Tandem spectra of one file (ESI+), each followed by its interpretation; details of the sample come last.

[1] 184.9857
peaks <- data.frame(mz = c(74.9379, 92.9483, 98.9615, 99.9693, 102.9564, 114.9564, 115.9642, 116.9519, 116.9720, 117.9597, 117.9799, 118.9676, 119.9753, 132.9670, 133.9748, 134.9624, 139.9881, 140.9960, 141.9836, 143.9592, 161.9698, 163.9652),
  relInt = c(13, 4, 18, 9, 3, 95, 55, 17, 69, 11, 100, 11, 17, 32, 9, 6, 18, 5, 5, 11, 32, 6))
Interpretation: Reads as inorganic or metal-containing ion. (p = 0.80). It comes off at 359 s.

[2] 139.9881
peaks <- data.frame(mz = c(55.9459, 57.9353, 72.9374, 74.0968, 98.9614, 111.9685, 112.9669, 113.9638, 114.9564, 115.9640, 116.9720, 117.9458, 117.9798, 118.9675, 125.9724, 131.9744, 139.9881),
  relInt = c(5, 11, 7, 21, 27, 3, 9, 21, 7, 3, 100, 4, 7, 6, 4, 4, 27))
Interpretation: Reads as inorganic or metal-containing ion. (p = 0.80). It comes off at 361 s.

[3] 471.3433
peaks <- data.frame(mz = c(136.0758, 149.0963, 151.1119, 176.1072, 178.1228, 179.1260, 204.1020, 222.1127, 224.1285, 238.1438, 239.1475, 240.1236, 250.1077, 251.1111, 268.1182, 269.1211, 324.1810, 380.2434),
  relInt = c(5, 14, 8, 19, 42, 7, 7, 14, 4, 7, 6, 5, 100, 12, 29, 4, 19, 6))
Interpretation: Best ion formula, uncertain: C28H48NaO4+. A better scan would help confirm this. Much of the strong signal is not assigned to this ion. It comes off at 362 s.

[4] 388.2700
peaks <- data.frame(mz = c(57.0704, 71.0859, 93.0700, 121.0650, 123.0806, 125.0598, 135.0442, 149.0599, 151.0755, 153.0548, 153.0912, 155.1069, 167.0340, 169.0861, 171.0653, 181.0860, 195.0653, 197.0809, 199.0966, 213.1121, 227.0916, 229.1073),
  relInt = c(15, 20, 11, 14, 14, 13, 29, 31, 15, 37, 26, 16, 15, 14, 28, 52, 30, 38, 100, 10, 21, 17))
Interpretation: Candidate ion formulas, none certain: C20H38NO6+ 0.86. Assuming C20H38NO6+: fragment formulas: 229.1073 C11H17O5+, 213.1121 C11H17O4+, 199.0966 C10H15O4+, 197.0809 C10H13O4+, 195.0653 C10H11O4+, 181.0860 C10H13O3+, 171.0653 C8H11O4+, 169.0861 C9H13O3+, 167.0340 C8H7O4+, 155.1069 C9H15O2+, 153.0912 C9H13O2+, 153.0548 C8H9O3+, 151.0755 C9H11O2+, 149.0599 C9H9O2+, 135.0442 C8H7O2+, 125.0598 C7H9O2+, 123.0806 C8H11O+, 121.0650 C8H9O+, 93.0700 C7H9+, 71.0859 C5H11+, 57.0704 C4H9+. It comes off at 363 s.

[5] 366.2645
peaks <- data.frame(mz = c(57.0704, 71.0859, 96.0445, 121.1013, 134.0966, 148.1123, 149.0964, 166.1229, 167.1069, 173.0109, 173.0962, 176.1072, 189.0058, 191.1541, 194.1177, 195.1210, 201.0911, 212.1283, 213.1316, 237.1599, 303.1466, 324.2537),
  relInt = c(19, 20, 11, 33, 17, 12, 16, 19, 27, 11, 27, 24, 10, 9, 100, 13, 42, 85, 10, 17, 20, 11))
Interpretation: Likely formula C21H35NO4 ([M+H]+, ion C21H36NO4+). (p = 0.83). It comes off at 365 s.
Assigned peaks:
324.2537 C19H34NO3+ (loss of C2H2O)
212.1283 C11H18NO3+ (loss of C10H18O)
201.0911 C13H13O2+ (loss of C8H23NO2)
194.1177 C11H16NO2+ (loss of C10H20O2)
176.1072 C11H14NO+ (loss of C10H22O3)
173.0962 C12H13O+ (loss of C9H23NO3)
167.1069 C10H15O2+ (loss of C11H21NO2)
166.1229 C10H16NO+
149.0964 C10H13O+
148.1123 C10H14N+
134.0966 C9H12N+
121.1013 C9H13+
96.0445 C5H6NO+
71.0859 C5H11+
57.0704 C4H9+

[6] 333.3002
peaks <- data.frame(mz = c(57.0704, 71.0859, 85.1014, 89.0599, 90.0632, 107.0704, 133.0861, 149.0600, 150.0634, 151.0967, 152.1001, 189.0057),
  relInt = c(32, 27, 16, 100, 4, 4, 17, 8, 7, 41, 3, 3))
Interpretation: Tentatively 2-[2-(2-tridecoxyethoxy)ethoxy]ethanol, CCCCCCCCCCCCCOCCOCCOCCO or a related isomer (C19H40O4, [M+H]+). Class: Organooxygen compounds. (p = 0.65). It comes off at 365 s.
Chance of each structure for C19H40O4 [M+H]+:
2-[2-(2-tridecoxyethoxy)ethoxy]ethanol, CCCCCCCCCCCCCOCCOCCOCCO (0.65)
2-[2-[2-(11-methyldodecoxy)ethoxy]ethoxy]ethanol, CC(C)CCCCCCCCCCOCCOCCOCCO (0.04)
none of these (0.31)
Assigned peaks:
151.0967 C6H15O4+ (loss of C13H26)
85.1014 C6H13+
71.0859 C5H11+
57.0704 C4H9+

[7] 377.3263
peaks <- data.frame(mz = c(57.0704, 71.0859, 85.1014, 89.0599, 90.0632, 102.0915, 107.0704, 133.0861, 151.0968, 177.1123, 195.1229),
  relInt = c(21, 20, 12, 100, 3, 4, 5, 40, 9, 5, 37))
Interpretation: Tentatively 2-[2-[2-(2-tridecoxyethoxy)ethoxy]ethoxy]ethanol, CCCCCCCCCCCCCOCCOCCOCCOCCO or a related isomer (C21H44O5, [M+H]+). Class: Organooxygen compounds. (p = 0.58). It comes off at 366 s.
Chance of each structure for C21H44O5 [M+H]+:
2-[2-[2-(2-tridecoxyethoxy)ethoxy]ethoxy]ethanol, CCCCCCCCCCCCCOCCOCCOCCOCCO (0.58)
none of these (0.42)
Assigned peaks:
195.1229 C8H19O5+ (loss of C13H26)
151.0968 C6H15O4+
107.0704 C4H11O3+
85.1014 C6H13+
71.0859 C5H11+
57.0704 C4H9+

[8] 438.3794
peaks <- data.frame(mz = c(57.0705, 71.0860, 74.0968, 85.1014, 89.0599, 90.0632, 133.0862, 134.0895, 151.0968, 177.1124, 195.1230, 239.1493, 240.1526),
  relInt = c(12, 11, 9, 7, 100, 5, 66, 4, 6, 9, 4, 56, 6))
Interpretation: Likely formula C23H48O6 ([M+NH4]+, ion C23H52NO6+). Class: Organooxygen compounds. (p = 0.90). It comes off at 366 s.
Chance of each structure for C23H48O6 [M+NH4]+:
2-[2-[2-[2-(2-tridecoxyethoxy)ethoxy]ethoxy]ethoxy]ethanol, CCCCCCCCCCCCCOCCOCCOCCOCCOCCO (0.13)
CCCCCCCCCCCC(C)OCCOCCOCCOCCOCCO (in silico) (0.08)
CCCCCCCC(CCCCC)OCCOCCOCCOCCOCCO (0.03)
none of these (0.76)
Assigned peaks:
239.1493 C10H23O6+ (loss of C13H29N)
151.0968 C6H15O4+
85.1014 C6H13+
71.0860 C5H11+
57.0705 C4H9+

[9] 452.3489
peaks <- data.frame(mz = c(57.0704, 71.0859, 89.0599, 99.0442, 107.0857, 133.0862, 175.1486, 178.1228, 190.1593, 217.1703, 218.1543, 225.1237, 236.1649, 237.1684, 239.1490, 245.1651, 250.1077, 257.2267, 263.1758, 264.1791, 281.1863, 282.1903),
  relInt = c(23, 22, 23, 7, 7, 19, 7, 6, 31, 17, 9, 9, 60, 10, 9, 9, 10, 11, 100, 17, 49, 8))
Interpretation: Low-mass fragments fit 133.0862 C6H13O3+, 107.0857 C8H11+, 99.0442 C5H7O2+, 89.0599 C4H9O2+, 71.0859 C5H11+, 57.0704 C4H9+. Possible markers: 133.0862 (polyethylene glycol unit), 89.0599 (polyethylene glycol unit). It comes off at 367 s.

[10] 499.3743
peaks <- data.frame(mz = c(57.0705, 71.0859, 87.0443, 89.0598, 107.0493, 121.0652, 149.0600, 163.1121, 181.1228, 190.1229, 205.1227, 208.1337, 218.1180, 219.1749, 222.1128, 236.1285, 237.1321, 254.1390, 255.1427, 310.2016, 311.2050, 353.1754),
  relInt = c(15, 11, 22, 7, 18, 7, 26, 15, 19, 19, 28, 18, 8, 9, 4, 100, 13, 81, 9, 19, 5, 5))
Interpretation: Best ion formula, uncertain: C27H51N2O6+. The call may need more than this one scan. (p = 0.54). It comes off at 370 s.
Assigned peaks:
310.2016 C17H28NO4+ (loss of C10H23NO2)
254.1390 C13H20NO4+
236.1285 C13H18NO3+
222.1128 C12H16NO3+
219.1749 C15H23O+
218.1180 C13H16NO2+
208.1337 C12H18NO2+
205.1227 C13H17O2+
190.1229 C12H16NO+
181.1228 C11H17O2+
163.1121 C11H15O+
149.0600 C9H9O2+
121.0652 C8H9O+
107.0493 C7H7O+
87.0443 C4H7O2+
71.0859 C5H11+
57.0705 C4H9+

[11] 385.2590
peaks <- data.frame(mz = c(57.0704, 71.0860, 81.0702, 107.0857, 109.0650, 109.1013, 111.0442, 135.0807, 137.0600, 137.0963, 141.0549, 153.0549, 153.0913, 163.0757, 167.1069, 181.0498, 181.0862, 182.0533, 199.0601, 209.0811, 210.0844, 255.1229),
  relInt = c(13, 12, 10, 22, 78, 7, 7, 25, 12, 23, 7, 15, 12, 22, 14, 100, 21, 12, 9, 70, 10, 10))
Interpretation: Likely formula C21H36O6 ([M+H]+, ion C21H37O6+). (p = 0.78). It comes off at 371 s.
Chance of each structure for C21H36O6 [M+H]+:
tributyl cyclohexane-1,2,3-tricarboxylate, CCCCOC(=O)C1CCCC(C(=O)OCCCC)C1C(=O)OCCCC (0.05)
tributyl cyclohexane-1,2,4-tricarboxylate, CCCCOC(=O)C1CCC(C(=O)OCCCC)C(C(=O)OCCCC)C1 (0.04)
tributyl cyclohexane-1,3,5-tricarboxylate, CCCCOC(=O)C1CC(C(=O)OCCCC)CC(C(=O)OCCCC)C1 (0.03)
none of these (0.88)
Assigned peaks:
255.1229 C13H19O5+ (loss of C8H18O)
209.0811 C11H13O4+ (loss of C10H24O2)
199.0601 C9H11O5+ (loss of C12H26O)
181.0862 C10H13O3+
181.0498 C9H9O4+
167.1069 C10H15O2+
163.0757 C10H11O2+
153.0913 C9H13O2+
153.0549 C8H9O3+
141.0549 C7H9O3+
137.0963 C9H13O+
137.0600 C8H9O2+
135.0807 C9H11O+
111.0442 C6H7O2+
109.1013 C8H13+
109.0650 C7H9O+
107.0857 C8H11+
81.0702 C6H9+
71.0860 C5H11+
57.0704 C4H9+

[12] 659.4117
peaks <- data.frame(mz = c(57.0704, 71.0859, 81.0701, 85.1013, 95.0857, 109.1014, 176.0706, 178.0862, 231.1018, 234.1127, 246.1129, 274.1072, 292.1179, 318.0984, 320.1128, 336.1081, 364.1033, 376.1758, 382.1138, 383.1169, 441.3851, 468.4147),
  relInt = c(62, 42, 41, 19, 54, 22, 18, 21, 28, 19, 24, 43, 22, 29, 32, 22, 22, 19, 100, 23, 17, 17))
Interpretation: Low-mass fragments fit 109.1014 C8H13+, 95.0857 C7H11+, 85.1013 C6H13+, 81.0701 C6H9+, 71.0859 C5H11+, 57.0704 C4H9+. It comes off at 371 s.

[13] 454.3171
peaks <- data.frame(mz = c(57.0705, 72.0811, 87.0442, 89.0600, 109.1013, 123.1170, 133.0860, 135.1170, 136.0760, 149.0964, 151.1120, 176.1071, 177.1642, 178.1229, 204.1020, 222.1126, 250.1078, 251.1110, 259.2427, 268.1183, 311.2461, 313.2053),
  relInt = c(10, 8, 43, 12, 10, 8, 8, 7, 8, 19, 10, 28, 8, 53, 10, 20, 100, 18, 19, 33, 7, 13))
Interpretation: Best ion formula, uncertain: C25H44NO6+. Another ion of the same compound would help confirm this. (p = 0.70). It comes off at 376 s.
Assigned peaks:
268.1183 C13H18NO5+ (loss of C12H26O)
259.2427 C19H31+ (loss of C6H13NO6)
222.1126 C12H16NO3+
204.1020 C12H14NO2+
178.1229 C11H16NO+
177.1642 C13H21+
176.1071 C11H14NO+
151.1120 C10H15O+
149.0964 C10H13O+
136.0760 C8H10NO+
135.1170 C10H15+
123.1170 C9H15+
109.1013 C8H13+
87.0442 C4H7O2+
72.0811 C4H10N+
57.0705 C4H9+

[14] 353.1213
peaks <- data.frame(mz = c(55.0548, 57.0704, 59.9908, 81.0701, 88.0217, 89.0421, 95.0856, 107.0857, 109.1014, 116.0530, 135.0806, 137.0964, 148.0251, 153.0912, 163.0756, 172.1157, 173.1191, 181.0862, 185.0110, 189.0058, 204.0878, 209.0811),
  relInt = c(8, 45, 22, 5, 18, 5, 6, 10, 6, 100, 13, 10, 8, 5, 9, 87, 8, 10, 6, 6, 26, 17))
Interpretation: Best ion formula, uncertain: C15H22NaO8+. The call may need more than this one scan. Much of the strong signal is not assigned to this ion. It comes off at 376 s.

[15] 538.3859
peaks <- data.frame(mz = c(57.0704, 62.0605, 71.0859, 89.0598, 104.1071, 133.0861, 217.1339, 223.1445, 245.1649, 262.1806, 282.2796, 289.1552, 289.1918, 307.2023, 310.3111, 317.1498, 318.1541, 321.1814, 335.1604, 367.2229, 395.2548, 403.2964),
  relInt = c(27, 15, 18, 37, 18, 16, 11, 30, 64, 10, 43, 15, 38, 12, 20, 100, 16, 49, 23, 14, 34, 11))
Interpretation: Low-mass fragments fit 133.0861 C6H13O3+, 104.1071 C5H14NO+, 89.0598 C4H9O2+, 71.0859 C5H11+, 62.0605 C2H8NO+, 57.0704 C4H9+. Possible markers: 133.0861 (polyethylene glycol unit), 104.1071 (choline), 89.0598 (polyethylene glycol unit). Candidate ion formulas, none certain: C29H52N3O6+ 0.46. It comes off at 376 s.

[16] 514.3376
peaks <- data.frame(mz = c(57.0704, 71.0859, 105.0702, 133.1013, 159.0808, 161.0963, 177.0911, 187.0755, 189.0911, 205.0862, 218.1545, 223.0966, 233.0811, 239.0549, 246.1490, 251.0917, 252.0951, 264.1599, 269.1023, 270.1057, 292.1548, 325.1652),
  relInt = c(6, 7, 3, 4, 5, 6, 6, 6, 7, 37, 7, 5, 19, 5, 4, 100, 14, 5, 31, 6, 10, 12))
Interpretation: Low-mass fragments fit 71.0859 C5H11+, 57.0704 C4H9+. It comes off at 377 s.

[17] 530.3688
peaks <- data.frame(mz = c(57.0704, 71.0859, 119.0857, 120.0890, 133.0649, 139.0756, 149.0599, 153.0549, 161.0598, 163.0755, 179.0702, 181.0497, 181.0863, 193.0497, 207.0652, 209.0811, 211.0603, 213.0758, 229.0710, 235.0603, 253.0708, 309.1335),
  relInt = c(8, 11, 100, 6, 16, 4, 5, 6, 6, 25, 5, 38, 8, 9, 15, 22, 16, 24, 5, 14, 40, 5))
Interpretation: Best ion formula, uncertain: C28H52NO8+. (p = 0.54). It comes off at 377 s.
Assigned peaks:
253.0708 C12H13O6+
235.0603 C12H11O5+
229.0710 C10H13O6+
213.0758 C10H13O5+
211.0603 C10H11O5+
209.0811 C11H13O4+
207.0652 C11H11O4+
193.0497 C10H9O4+
181.0863 C10H13O3+
181.0497 C9H9O4+
179.0702 C10H11O3+
163.0755 C10H11O2+
161.0598 C10H9O2+
153.0549 C8H9O3+
149.0599 C9H9O2+
139.0756 C8H11O2+
133.0649 C9H9O+
119.0857 C9H11+
71.0859 C5H11+
57.0704 C4H9+

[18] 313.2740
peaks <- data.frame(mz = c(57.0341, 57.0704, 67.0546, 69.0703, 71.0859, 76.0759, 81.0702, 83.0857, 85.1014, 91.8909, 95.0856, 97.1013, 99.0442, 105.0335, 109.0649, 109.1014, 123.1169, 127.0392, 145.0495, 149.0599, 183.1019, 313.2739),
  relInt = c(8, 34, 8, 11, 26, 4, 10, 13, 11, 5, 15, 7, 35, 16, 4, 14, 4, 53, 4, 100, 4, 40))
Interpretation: Composition C19H37O3+; not identified further. It comes off at 378 s.

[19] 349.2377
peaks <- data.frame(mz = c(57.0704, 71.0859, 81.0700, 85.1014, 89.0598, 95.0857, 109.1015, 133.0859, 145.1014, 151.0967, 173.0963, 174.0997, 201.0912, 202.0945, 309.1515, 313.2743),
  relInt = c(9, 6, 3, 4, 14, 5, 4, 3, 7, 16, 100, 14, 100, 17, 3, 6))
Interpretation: Likely formula C21H32O4 ([M+H]+, ion C21H33O4+). Much of the strong signal is not assigned to this ion. It comes off at 379 s.

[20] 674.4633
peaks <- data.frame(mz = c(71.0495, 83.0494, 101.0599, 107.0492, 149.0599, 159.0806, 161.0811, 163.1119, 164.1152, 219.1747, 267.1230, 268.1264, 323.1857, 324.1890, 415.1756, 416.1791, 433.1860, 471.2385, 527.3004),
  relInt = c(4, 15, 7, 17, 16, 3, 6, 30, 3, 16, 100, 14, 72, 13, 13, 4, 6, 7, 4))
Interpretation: [M+NH4]+ of C39H60O8, probably CC(C)(C)c1cc(CCC(=O)OCC(CO)(CO)COC(=O)CCc2cc(C(C)(C)C)c(O)c(C(C)(C)C)c2)cc(C(C)(C)C)c1O. Class: Benzene and substituted derivatives. (p = 0.75). It comes off at 379 s.
Chance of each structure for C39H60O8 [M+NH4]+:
CC(C)(C)c1cc(CCC(=O)OCC(CO)(CO)COC(=O)CCc2cc(C(C)(C)C)c(O)c(C(C)(C)C)c2)cc(C(C)(C)C)c1O (0.75)
none of these (0.25)
Assigned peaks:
433.1860 C23H29O8+
323.1857 C18H27O5+
267.1230 C14H19O5+
219.1747 C15H23O+
163.1119 C11H15O+
161.0811 C7H13O4+
149.0599 C9H9O2+
107.0492 C7H7O+ hydroxybenzyl
101.0599 C5H9O2+
83.0494 C5H7O+
71.0495 C4H7O+

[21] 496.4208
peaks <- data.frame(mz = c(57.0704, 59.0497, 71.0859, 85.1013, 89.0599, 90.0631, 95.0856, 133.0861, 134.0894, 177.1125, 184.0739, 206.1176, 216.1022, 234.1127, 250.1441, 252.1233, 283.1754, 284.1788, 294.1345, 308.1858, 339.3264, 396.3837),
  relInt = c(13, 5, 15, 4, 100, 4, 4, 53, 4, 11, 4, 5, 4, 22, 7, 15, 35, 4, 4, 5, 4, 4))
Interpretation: Likely formula C26H54O7 ([M+NH4]+, ion C26H58NO7+). (p = 0.75). It comes off at 379 s.
Chance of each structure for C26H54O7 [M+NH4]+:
3,6,9,12,15,18-Hexaoxadotriacontan-1-ol, CCCCCCCCCCCCCCOCCOCCOCCOCCOCCOCCO (0.16)
CCCCCCCCCCCCC(C)OCCOCCOCCOCCOCCOCCO (in silico) (0.07)
none of these (0.77)
Assigned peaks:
396.3837 C25H50NO2+ (loss of CH8O5)
283.1754 C12H27O7+
95.0856 C7H11+
71.0859 C5H11+
59.0497 C3H7O+
57.0704 C4H9+

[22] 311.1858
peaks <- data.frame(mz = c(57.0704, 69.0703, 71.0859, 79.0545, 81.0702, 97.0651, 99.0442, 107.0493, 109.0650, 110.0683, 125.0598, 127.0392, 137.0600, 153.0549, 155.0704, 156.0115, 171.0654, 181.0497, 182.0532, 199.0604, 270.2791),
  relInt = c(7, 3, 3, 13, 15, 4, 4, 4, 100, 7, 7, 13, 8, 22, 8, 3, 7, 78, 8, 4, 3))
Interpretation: Likely formula C17H26O5 ([M+H]+, ion C17H27O5+). (p = 0.88). It comes off at 380 s.
Chance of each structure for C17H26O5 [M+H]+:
CC(C)COC(=O)C1=C(C(=O)OCC(C)C)C2(C)CCC1O2 (0.11)
dibutyl 3-oxatricyclo[3.2.1.02,4]octane-6,7-dicarboxylate, CCCCOC(=O)C1C2CC(C3OC23)C1C(=O)OCCCC (0.05)
none of these (0.84)
Assigned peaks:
181.0497 C9H9O4+ (loss of C8H18O)
171.0654 C8H11O4+ (loss of C9H16O)
155.0704 C8H11O3+ (loss of C9H16O2)
153.0549 C8H9O3+ (loss of C9H18O2)
137.0600 C8H9O2+ (loss of C9H18O3)
127.0392 C6H7O3+ (loss of C11H20O2)
125.0598 C7H9O2+ (loss of C10H18O3)
109.0650 C7H9O+
99.0442 C5H7O2+
97.0651 C6H9O+
81.0702 C6H9+
79.0545 C6H7+
57.0704 C4H9+

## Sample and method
Source: Mus musculus
MS platform: Q Exactive
Method: C18 positive mode DDA Q Exactive
Title: Maternal Infant Mouse Antibiotics
